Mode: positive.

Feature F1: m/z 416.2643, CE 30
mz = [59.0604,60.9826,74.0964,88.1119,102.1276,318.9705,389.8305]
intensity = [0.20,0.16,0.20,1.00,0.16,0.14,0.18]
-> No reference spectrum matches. No confident formula. Small ions: 102.1276 C6H16N+, 88.1119 C5H14N+, 74.0964 C4H12N+, 59.0604 C2H7N2+. The spectrum may be mixed. RT = 18.0 min

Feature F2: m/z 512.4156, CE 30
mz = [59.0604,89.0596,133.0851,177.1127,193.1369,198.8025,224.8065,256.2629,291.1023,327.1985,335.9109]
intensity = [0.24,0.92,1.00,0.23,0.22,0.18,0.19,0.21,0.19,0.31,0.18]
annotation = ["","C4H9O2+","C6H13O3+","C8H17O4+","","","","C16H34NO+","","",""]
-> Composition C26H58NO8+; not identified further. A better scan would help confirm this. RT = 18.0 min

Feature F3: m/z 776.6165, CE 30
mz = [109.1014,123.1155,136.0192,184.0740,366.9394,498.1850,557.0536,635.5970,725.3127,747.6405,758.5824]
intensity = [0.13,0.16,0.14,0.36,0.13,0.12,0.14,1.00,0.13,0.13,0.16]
annotation = ["C8H13+","","","C5H15NO4P+","","","","C41H79O4+","","",""]
-> Tentative composition C43H87NO8P+. Likely class: Glycerophospholipids. RT = 18.0 min

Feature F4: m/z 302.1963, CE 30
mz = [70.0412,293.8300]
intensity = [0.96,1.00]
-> Tentative composition C15H28NO5+. A better scan would help confirm this. RT = 18.0 min

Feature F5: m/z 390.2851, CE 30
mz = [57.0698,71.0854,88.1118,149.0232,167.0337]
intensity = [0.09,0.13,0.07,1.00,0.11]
annotation = ["C4H9+","C5H11+","C5H14N+","C8H5O3+","C8H7O4+"]
-> Tentative composition C20H40NO6+. This ion alone may not settle the call. The spectrum may be mixed. RT = 18.0 min

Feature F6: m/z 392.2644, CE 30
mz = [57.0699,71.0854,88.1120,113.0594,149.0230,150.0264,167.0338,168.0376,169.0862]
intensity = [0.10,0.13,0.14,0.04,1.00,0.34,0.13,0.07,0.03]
annotation = ["C4H9+","C5H11+","C5H14N+","","C8H5O3+","","C8H7O4+","",""]
-> Tentative composition C19H38NO7+. This ion alone may not settle the call. The spectrum may be mixed. RT = 18.0 min

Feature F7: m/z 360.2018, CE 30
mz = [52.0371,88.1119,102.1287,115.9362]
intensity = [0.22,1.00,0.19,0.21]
annotation = ["","C5H14N+","",""]
-> Tentative composition C17H30NO7+. This ion alone may not settle the call. The spectrum may be mixed. RT = 18.0 min

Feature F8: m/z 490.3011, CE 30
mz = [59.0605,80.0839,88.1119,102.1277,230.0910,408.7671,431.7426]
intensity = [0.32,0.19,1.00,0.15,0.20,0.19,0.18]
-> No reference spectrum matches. No confident formula. Small ions: 102.1277 C6H16N+, 88.1119 C5H14N+, 59.0605 C2H7N2+. The spectrum may be mixed. RT = 18.0 min

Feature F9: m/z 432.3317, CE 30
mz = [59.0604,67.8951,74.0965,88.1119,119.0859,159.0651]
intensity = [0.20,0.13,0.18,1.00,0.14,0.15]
annotation = ["","","","","C9H11+","C7H11O4+"]
-> Composition C23H46NO6+; not identified further. A better scan would help confirm this. The spectrum may be mixed. RT = 18.0 min

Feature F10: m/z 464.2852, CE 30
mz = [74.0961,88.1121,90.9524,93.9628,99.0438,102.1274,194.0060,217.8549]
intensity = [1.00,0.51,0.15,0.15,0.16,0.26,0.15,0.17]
annotation = ["C4H12N+","C5H14N+","","","C5H7O2+","C6H16N+","",""]
-> Tentative composition C22H42NO9+. This ion alone may not settle the call. The spectrum may be mixed. RT = 18.0 min

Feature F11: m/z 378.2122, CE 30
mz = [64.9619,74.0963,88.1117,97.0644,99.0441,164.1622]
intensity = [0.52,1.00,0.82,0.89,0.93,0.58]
annotation = ["","","","C6H9O+","C5H7O2+",""]
-> Composition C17H32NO8+; not identified further. A better scan would help confirm this. RT = 18.0 min

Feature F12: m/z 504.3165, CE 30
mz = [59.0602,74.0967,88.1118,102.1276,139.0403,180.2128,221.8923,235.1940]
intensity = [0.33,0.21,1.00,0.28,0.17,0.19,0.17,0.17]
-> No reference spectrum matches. No confident formula. Small ions: 102.1276 C6H16N+, 88.1118 C5H14N+, 74.0967 C4H12N+, 59.0602 C2H7N2+. The spectrum may be mixed. RT = 18.0 min

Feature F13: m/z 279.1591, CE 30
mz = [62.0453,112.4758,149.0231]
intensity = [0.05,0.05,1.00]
annotation = ["","","C8H5O3+"]
-> Composition C16H23O4+; not identified further. A better scan would help confirm this. RT = 18.0 min.
Possible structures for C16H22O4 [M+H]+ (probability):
- Dibutyl phthalate, CCCCOC(=O)c1ccccc1C(=O)OCCCC, p=23%
- Diisobutyl phthalate, CC(C)COC(=O)c1ccccc1C(=O)OCC(C)C, p=14%
- Octyl hydrogen phthalate, CCCCCCCCOC(=O)c1ccccc1C(=O)O, p=3%
- other, p=60%

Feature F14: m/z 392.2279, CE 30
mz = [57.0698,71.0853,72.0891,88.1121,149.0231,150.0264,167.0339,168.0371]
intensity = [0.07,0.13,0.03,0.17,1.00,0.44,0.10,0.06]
annotation = ["C4H9+","C5H11+","","C5H14N+","C8H5O3+","","C8H7O4+",""]
-> Tentative composition C18H34NO8+. This ion alone may not settle the call. The spectrum may be mixed. RT = 18.1 min

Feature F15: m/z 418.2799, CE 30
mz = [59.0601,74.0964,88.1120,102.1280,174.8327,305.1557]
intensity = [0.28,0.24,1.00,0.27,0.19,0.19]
annotation = ["","C4H12N+","C5H14N+","C6H16N+","",""]
-> Tentative composition C21H40NO7+. A better scan would help confirm this. The spectrum may be mixed. RT = 18.1 min

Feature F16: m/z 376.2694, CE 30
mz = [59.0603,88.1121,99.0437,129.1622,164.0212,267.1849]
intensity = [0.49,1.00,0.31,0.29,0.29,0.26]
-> Tentative composition C19H38NO6+. A better scan would help confirm this. Some main peaks are unassigned, so the spectrum may be mixed. The spectrum may be mixed. RT = 18.0 min

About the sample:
MS platform: Thermo Orbitrap ID-X Tribrid
Method: positive mode lipidomics, C18
Run type: pooled QC
Sample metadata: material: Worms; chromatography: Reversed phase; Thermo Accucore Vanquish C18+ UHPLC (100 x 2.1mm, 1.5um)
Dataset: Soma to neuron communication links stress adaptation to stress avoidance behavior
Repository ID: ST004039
